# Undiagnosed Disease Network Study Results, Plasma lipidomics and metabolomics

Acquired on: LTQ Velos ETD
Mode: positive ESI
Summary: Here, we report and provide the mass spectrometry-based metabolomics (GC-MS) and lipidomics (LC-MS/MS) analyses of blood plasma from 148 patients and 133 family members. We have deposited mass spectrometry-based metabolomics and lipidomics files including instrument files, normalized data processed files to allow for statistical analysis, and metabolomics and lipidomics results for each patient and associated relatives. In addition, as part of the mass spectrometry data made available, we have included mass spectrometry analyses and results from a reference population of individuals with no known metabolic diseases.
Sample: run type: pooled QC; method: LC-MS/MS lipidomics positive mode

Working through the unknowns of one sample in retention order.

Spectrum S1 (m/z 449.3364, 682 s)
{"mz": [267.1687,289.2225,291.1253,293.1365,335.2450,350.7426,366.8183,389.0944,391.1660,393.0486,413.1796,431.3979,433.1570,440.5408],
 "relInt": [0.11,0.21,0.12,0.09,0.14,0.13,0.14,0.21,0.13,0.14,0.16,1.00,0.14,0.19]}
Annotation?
Best ion formula, uncertain: C26H45N2O4+. This scan alone may not settle the call. Some main peaks are unassigned, so the spectrum may be mixed.

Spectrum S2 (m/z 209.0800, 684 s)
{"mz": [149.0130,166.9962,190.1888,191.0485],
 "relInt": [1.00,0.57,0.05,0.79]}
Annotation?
The ion is C11H13O4+. This scan alone may not settle the call. Some main peaks are unassigned, so the spectrum may be mixed.

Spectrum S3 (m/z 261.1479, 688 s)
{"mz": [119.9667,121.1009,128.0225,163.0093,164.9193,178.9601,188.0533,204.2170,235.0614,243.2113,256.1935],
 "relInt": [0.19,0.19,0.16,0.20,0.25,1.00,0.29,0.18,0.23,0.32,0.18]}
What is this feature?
Best ion formula, uncertain: C16H21O3+. This scan alone may not settle the call.

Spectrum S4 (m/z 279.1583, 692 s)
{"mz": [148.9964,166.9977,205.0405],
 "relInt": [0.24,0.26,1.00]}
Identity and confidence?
Best ion formula, uncertain: C16H23O4+. Some main peaks are unassigned, so the spectrum may be mixed.

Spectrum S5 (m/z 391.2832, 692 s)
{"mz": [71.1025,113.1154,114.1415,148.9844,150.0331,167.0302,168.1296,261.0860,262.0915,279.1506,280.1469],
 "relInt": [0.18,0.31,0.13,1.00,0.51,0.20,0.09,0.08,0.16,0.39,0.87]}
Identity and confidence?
Best ion formula, uncertain: C24H39O4+. This scan alone may not settle the call. Some main peaks are unassigned, so the spectrum may be mixed.

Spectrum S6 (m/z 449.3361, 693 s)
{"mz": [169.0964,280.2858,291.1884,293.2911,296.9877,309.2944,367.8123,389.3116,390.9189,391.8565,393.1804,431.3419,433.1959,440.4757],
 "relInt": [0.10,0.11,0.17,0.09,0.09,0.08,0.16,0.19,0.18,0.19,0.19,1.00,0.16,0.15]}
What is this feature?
Best ion formula, uncertain: C26H45N2O4+. This scan alone may not settle the call. Some main peaks are unassigned, so the spectrum may be mixed.

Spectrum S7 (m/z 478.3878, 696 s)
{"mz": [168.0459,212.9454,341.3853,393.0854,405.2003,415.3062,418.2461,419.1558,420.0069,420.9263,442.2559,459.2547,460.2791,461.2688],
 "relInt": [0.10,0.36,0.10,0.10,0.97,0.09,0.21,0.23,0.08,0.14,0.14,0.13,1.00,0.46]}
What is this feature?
Best ion formula, uncertain: C29H52NO4+. This scan alone may not settle the call. Some main peaks are unassigned, so the spectrum may be mixed.

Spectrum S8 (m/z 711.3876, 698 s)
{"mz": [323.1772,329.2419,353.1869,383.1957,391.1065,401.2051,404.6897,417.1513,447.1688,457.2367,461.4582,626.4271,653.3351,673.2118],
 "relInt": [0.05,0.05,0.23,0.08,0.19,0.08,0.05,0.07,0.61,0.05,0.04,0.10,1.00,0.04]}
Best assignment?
Unknown.

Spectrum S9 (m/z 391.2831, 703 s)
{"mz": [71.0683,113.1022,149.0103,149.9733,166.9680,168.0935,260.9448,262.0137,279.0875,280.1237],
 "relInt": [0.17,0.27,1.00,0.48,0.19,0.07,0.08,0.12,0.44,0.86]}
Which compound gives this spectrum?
Best ion formula, uncertain: C24H39O4+. This scan alone may not settle the call. Some main peaks are unassigned, so the spectrum may be mixed.

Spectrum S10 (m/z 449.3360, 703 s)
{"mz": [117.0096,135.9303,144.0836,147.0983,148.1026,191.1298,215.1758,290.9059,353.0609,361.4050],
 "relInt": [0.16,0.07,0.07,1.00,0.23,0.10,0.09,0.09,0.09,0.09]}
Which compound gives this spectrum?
Best ion formula, uncertain: C26H45N2O4+. This scan alone may not settle the call. Some main peaks are unassigned, so the spectrum may be mixed.

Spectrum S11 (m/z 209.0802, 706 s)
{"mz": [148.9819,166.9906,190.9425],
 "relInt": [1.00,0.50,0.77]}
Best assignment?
Best ion formula, uncertain: C11H13O4+. Some main peaks are unassigned, so the spectrum may be mixed.

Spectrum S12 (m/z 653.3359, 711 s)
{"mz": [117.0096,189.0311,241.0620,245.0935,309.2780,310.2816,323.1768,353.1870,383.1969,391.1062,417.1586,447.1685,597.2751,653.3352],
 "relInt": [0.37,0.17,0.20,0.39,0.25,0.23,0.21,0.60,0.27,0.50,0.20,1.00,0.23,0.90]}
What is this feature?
Best ion formula, uncertain: C34H55O8P2+. Estimated probability 0.57.
Peak assignments: 189.0311 C7H10O4P+; 241.0620 C11H14O4P+; 245.0935 C11H18O4P+; 309.2780 C20H37O2+; 323.1768 C18H28O3P+; 353.1870 C19H30O4P+; 383.1969 C20H32O5P+; 391.1062 C16H25O7P2+; 417.1586 C19H31O6P2+; 447.1685 C20H33O7P2+; 597.2751 C30H47O8P2+ loss of C4H8; 653.3352 precursor

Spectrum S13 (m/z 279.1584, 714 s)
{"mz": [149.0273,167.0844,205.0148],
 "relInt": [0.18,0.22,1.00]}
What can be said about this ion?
Best ion formula, uncertain: C16H23O4+. Some main peaks are unassigned, so the spectrum may be mixed.

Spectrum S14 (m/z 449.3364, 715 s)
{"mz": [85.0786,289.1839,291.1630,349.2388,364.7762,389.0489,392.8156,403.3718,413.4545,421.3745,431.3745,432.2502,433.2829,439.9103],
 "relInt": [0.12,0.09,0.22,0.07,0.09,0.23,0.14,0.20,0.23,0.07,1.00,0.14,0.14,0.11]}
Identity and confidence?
Best ion formula, uncertain: C26H45N2O4+. This scan alone may not settle the call. Some main peaks are unassigned, so the spectrum may be mixed.

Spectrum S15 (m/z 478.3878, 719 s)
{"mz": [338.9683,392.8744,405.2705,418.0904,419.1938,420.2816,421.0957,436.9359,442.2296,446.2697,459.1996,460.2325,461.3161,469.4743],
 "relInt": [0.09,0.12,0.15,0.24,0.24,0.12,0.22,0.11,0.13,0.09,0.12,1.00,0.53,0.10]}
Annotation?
Best ion formula, uncertain: C29H52NO4+. Some main peaks are unassigned, so the spectrum may be mixed.

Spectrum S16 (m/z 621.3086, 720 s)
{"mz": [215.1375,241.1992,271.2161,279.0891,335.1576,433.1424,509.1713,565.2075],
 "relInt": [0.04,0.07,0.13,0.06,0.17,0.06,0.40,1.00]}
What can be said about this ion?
The ion is C33H51O7P2+. This scan alone may not settle the call. Some main peaks are unassigned, so the spectrum may be mixed.

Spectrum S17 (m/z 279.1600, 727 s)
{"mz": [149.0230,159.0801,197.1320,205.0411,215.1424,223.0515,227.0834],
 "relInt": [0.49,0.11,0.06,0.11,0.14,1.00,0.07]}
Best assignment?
The ion is C16H23O4+.

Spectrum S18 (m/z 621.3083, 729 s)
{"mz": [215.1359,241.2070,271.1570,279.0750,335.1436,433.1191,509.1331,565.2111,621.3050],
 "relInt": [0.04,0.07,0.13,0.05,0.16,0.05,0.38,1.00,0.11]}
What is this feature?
The ion is C33H51O7P2+. This scan alone may not settle the call. Some main peaks are unassigned, so the spectrum may be mixed.

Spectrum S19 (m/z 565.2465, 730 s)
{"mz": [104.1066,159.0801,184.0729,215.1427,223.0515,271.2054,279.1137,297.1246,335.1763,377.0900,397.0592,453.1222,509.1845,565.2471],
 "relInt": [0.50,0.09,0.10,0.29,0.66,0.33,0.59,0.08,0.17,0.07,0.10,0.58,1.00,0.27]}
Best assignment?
Best ion formula, uncertain: C29H43O7P2+. Estimated probability 0.58.
Peak assignments: 159.0801 C11H11O+; 215.1427 C15H19O+; 223.0515 C11H12O3P+; 271.2054 C19H27O+; 279.1137 C15H20O3P+; 297.1246 C15H22O4P+; 335.1763 C19H28O3P+; 377.0900 C15H23O7P2+; 397.0592 C17H19O7P2+; 453.1222 C21H27O7P2+; 509.1845 C25H35O7P2+ loss of C4H8; 565.2471 precursor

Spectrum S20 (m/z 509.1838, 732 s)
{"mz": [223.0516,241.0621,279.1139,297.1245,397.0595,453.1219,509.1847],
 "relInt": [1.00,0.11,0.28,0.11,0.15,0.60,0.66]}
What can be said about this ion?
Reads as metal adduct ion. Estimated probability 0.66.

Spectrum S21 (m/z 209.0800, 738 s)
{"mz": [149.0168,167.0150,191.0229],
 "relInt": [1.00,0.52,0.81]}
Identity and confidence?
The ion is C11H13O4+. This scan alone may not settle the call. Some main peaks are unassigned, so the spectrum may be mixed.

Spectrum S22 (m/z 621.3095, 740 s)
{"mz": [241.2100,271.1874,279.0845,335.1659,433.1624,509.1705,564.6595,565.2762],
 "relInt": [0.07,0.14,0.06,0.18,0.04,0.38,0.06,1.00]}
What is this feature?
The ion is C33H51O7P2+. This scan alone may not settle the call. Some main peaks are unassigned, so the spectrum may be mixed.

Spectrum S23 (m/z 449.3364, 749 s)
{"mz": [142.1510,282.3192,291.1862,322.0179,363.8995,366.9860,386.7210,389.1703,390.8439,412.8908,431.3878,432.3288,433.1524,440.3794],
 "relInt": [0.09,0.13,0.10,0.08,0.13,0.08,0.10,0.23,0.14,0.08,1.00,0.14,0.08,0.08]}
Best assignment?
Best ion formula, uncertain: C26H45N2O4+. This scan alone may not settle the call. Some main peaks are unassigned, so the spectrum may be mixed.

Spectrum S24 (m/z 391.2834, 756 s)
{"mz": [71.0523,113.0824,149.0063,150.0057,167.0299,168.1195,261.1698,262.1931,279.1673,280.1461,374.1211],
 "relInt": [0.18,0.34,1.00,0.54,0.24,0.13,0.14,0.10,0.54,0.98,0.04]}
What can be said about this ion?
Best ion formula, uncertain: C24H39O4+. This scan alone may not settle the call. Some main peaks are unassigned, so the spectrum may be mixed.

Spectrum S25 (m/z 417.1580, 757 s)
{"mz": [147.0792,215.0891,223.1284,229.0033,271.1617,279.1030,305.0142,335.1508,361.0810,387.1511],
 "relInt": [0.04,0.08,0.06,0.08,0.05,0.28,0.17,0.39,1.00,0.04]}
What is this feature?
Best ion formula, uncertain: C19H31O6P2+. This scan alone may not settle the call. Some main peaks are unassigned, so the spectrum may be mixed.

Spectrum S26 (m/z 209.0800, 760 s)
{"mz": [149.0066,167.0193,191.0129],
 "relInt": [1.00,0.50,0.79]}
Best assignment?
The ion is C11H13O4+. This scan alone may not settle the call. Some main peaks are unassigned, so the spectrum may be mixed.

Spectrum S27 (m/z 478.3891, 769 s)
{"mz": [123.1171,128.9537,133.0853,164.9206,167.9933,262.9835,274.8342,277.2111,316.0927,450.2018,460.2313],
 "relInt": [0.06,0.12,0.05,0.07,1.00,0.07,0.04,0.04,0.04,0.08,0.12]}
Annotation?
Best ion formula, uncertain: C29H52NO4+. This scan alone may not settle the call. Some main peaks are unassigned, so the spectrum may be mixed.

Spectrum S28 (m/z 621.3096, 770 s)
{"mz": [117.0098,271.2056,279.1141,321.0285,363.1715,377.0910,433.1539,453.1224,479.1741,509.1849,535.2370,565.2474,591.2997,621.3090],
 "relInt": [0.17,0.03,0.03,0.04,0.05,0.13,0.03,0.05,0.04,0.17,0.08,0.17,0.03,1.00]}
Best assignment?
Likely formula C33H50O7P2 ([M+H]+, ion C33H51O7P2+). This scan alone may not settle the call. Estimated probability 0.85.
Ranked candidates for C33H50O7P2 [M+H]+: CC(C)(C)c1ccc(OP2OCC3(CO2)COP(=O)(Oc2ccc(C(C)(C)C)cc2C(C)(C)C)OC3)c(C(C)(C)C)c1, p=29%; CC(C)(C)c1ccc(OP2(=O)OCC3(CO2)COP(=O)(c2ccc(C(C)(C)C)cc2C(C)(C)C)OC3)c(C(C)(C)C)c1 (in silico), p=3%; none of these, p=68%
Peak assignments: 271.2056 C19H27O+; 279.1141 C15H20O3P+; 321.0285 C11H15O7P2+; 363.1715 C20H28O4P+; 377.0910 C15H23O7P2+; 433.1539 C19H31O7P2+; 453.1224 C21H27O7P2+; 479.1741 C24H33O6P2+; 509.1849 C25H35O7P2+; 535.2370 C28H41O6P2+ loss of C5H10O; 565.2474 C29H43O7P2+ loss of C4H8; 591.2997 C32H49O6P2+ loss of CH2O; 621.3090 precursor

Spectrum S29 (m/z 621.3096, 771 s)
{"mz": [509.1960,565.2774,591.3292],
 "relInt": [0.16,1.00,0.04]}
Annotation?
The ion is C33H51O7P2+. This scan alone may not settle the call. Some main peaks are unassigned, so the spectrum may be mixed.
